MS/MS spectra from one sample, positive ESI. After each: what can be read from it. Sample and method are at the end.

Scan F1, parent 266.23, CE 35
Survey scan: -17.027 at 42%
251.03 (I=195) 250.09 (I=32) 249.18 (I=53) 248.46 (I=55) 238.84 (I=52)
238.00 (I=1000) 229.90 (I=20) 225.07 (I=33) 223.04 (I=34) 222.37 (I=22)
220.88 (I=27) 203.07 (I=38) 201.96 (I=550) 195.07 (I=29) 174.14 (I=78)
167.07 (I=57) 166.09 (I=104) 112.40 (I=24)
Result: Ion formula probably C13H32NO4+. This spectrum alone may not be enough to confirm it. Retention 22.5 min.

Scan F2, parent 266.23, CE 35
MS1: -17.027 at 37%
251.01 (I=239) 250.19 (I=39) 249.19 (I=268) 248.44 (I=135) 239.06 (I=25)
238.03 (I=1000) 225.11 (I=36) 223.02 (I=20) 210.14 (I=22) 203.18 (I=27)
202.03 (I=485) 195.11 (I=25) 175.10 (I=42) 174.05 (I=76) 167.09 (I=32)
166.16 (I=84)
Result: Ion formula probably C13H32NO4+. This spectrum alone may not be enough to confirm it. Retention 22.5 min.

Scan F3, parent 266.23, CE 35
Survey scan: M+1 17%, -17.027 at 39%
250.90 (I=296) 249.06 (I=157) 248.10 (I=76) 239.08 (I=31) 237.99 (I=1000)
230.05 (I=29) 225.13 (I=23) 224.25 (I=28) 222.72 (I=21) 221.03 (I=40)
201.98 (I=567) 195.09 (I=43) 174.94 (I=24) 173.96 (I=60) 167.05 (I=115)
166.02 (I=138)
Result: Ion formula probably C13H32NO4+. This spectrum alone may not be enough to confirm it. Retention 22.6 min.

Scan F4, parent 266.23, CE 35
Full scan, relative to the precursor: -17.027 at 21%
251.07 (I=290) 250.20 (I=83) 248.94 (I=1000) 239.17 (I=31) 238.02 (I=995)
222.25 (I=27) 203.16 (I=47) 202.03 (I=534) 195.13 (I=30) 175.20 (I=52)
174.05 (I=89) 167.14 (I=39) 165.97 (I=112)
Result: Ion formula probably C13H32NO4+. This spectrum alone may not be enough to confirm it. Retention 22.7 min.

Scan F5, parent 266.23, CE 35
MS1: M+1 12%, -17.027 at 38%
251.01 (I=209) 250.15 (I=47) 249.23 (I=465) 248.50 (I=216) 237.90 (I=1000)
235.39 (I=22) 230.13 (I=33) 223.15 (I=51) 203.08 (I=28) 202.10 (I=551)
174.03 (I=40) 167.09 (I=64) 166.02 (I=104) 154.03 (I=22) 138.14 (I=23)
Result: Ion formula probably C13H32NO4+. This spectrum alone may not be enough to confirm it. Retention 22.8 min.

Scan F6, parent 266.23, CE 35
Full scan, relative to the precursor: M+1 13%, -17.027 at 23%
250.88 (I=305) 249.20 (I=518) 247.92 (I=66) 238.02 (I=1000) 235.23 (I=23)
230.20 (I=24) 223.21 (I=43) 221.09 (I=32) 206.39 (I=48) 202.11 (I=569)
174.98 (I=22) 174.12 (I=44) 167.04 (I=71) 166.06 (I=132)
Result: Ion formula probably C13H32NO4+. This spectrum alone may not be enough to confirm it. Retention 23.1 min.

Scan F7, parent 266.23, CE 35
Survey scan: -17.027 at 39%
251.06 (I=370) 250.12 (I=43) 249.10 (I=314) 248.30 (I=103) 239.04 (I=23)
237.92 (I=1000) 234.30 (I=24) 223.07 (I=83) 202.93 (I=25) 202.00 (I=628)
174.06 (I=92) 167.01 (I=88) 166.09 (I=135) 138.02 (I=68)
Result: Ion formula probably C13H32NO4+. This spectrum alone may not be enough to confirm it. Retention 23.2 min.

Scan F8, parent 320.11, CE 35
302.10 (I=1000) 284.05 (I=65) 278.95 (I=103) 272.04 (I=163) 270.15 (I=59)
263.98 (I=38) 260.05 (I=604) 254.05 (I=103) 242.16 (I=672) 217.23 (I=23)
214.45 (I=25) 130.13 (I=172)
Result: Ion formula probably C16H18NO6+. This spectrum alone may not be enough to confirm it. Retention 23.2 min.

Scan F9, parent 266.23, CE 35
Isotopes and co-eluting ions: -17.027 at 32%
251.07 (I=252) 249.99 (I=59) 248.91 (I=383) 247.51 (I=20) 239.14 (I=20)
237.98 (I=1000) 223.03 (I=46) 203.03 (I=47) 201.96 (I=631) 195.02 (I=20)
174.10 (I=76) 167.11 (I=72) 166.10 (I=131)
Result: Ion formula probably C13H32NO4+. This spectrum alone may not be enough to confirm it. Retention 23.2 min.

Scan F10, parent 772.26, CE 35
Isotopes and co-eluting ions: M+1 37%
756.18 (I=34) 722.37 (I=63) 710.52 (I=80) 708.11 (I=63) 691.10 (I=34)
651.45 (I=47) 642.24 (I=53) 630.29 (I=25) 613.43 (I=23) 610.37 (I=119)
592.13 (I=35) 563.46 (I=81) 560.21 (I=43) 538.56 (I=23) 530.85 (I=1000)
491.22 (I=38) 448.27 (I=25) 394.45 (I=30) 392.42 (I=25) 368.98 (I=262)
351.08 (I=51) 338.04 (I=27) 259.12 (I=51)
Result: Ion formula probably C34H46NO19+. This scan alone may not settle the call. Retention 23.2 min.

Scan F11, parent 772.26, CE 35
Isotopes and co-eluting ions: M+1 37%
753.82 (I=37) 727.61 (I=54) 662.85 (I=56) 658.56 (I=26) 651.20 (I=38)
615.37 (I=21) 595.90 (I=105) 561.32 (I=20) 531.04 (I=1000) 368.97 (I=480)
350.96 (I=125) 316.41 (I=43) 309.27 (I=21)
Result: Ion formula probably C34H46NO19+. This scan alone may not settle the call. Retention 23.2 min.

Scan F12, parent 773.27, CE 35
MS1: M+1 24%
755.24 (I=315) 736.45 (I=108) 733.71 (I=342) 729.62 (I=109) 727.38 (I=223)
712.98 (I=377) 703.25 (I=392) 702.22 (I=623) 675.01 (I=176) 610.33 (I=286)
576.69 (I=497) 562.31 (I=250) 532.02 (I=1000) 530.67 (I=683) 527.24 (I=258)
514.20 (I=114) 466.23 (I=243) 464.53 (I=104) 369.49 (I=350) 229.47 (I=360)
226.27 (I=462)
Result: Ion formula probably C34H46NO19+. What was isolated is the M+1 isotope of that ion. Retention 23.3 min.

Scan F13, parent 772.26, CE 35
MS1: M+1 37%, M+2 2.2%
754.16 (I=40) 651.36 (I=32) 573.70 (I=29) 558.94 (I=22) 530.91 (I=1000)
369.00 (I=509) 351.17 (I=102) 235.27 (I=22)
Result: Ion formula probably C34H46NO19+. This scan alone may not settle the call. Retention 23.3 min.

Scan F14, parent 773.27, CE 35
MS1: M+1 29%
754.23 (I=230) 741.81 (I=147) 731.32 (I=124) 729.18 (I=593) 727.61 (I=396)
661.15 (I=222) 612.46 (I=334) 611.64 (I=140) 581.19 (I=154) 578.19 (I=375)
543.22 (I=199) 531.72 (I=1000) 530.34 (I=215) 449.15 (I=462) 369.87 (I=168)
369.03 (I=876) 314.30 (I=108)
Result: Ion formula probably C34H46NO19+. What was isolated is the M+1 isotope of that ion. Retention 23.3 min.

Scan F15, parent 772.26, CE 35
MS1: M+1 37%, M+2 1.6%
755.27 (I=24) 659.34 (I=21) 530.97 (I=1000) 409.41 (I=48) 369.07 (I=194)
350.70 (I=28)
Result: Ion formula probably C34H46NO19+. This scan alone may not settle the call. Retention 23.3 min.

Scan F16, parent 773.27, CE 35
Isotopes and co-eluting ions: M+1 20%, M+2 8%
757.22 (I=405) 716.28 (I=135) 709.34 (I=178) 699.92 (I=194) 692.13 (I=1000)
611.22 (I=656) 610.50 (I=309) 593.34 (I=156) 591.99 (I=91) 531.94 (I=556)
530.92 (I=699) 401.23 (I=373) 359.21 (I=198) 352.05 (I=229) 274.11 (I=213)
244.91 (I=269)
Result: Ion formula probably C34H46NO19+. What was isolated is the M+1 isotope of that ion. Retention 23.4 min.

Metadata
Source given for the study: Brassica oleracea var. capitata
Mass spectrometer: LTQ-FT (Thermo Fisher Scientific)
This injection: tissue: leaf; organism: Brassica oleracea var. capitata; cultivar: Satsukiou
Study: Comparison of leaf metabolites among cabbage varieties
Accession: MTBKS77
